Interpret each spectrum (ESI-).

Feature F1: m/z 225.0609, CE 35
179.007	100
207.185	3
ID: Tentative composition C7H13O8-. A better scan would help confirm this. Much of the strong signal is not assigned to this ion. It comes off at 29.2 min.

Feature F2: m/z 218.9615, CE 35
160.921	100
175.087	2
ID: Ion formula C8H5Cl2O3-; adduct and structure open. A better scan would help confirm this. Much of the strong signal is not assigned to this ion. It comes off at 29.2 min.

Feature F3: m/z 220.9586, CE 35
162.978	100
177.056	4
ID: Tentative composition C8H5Cl2O3-. The selected precursor is its M+2 isotope peak. It comes off at 29.3 min.

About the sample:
Listed for the study as a whole: Jatropha curcas, blank sample
MS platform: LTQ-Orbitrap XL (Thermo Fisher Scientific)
This injection: organism: Jatropha curcas; tissue: fruit; isolate: KDRI2022_SE15_JC0002; dev stage: stage 2
Study: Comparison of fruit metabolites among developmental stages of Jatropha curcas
